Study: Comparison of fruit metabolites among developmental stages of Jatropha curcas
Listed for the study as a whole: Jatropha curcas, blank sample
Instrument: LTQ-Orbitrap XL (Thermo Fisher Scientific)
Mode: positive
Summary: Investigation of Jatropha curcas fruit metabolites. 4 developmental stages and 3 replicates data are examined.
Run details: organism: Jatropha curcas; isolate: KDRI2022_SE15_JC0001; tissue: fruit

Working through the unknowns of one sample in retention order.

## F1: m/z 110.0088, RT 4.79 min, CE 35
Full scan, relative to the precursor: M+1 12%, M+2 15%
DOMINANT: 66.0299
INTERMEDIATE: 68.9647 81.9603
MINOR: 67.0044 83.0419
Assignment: Likely inorganic or metal-containing ion. A better scan would help confirm this. Confidence 0.78.

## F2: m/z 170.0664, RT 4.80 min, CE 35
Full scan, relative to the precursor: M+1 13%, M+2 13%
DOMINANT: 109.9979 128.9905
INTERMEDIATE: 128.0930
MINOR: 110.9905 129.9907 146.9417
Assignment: Likely magnesium adduct ion: MgC7H11N2Na+. A better scan would help confirm this. Confidence 0.72.

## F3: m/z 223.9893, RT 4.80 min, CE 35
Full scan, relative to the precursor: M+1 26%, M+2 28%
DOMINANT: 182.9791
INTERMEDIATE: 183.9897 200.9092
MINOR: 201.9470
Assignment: Likely inorganic or metal-containing ion. Confidence 0.65.

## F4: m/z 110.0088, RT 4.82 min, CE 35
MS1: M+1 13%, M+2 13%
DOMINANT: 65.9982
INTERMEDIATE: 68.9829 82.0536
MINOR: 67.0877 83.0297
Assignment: Likely inorganic or metal-containing ion. A better scan would help confirm this. Confidence 0.77.

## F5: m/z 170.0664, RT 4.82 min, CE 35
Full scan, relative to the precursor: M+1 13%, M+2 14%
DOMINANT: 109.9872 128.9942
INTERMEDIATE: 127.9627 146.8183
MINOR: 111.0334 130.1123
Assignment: Likely magnesium adduct ion: MgC7H11N2Na+. A better scan would help confirm this. Confidence 0.72.

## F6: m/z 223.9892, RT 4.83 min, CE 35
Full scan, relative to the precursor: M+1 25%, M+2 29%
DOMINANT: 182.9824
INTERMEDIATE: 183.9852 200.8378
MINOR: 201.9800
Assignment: Likely inorganic or metal-containing ion. Confidence 0.65.

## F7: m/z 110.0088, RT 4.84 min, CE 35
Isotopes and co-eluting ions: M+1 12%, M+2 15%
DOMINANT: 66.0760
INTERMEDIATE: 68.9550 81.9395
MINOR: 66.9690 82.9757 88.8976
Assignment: Likely inorganic or metal-containing ion. Confidence 0.65.

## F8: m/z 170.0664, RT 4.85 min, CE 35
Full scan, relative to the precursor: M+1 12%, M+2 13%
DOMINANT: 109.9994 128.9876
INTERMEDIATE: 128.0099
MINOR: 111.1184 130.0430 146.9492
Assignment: Likely magnesium adduct ion: MgC7H11N2Na+. A better scan would help confirm this. Confidence 0.72.

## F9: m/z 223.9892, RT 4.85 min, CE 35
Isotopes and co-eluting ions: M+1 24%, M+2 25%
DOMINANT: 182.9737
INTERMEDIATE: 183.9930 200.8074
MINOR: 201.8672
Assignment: Likely inorganic or metal-containing ion. Confidence 0.65.

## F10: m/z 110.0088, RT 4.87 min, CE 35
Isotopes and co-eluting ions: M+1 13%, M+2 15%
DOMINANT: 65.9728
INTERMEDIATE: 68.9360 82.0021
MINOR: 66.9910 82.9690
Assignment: Likely inorganic or metal-containing ion. Confidence 0.65.

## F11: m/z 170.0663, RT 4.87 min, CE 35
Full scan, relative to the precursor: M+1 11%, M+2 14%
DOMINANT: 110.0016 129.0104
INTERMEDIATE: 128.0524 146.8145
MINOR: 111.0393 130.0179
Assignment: Likely magnesium adduct ion: MgC7H11N2Na+. A better scan would help confirm this. Confidence 0.72.

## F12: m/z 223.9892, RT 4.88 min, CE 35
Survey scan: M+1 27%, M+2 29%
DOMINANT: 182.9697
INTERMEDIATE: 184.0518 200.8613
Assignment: Likely inorganic or metal-containing ion. Confidence 0.65.

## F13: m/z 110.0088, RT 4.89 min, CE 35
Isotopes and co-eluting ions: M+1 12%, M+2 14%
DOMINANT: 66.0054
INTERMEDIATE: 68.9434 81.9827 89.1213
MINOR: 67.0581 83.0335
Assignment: Likely inorganic or metal-containing ion. A better scan would help confirm this. Confidence 0.78.

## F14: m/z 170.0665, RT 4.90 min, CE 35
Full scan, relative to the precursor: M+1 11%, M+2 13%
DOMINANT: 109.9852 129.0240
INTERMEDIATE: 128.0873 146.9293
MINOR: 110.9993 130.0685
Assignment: Likely magnesium adduct ion: MgC7H11N2Na+. A better scan would help confirm this. Confidence 0.72.

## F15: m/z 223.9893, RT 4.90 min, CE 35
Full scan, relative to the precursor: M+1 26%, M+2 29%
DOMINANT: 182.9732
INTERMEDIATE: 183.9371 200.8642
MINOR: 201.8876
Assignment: Likely inorganic or metal-containing ion. Confidence 0.65.

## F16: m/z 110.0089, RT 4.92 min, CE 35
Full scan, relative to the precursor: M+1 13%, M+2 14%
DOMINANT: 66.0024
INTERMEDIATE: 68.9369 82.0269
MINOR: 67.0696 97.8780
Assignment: Likely inorganic or metal-containing ion. A better scan would help confirm this. Confidence 0.78.
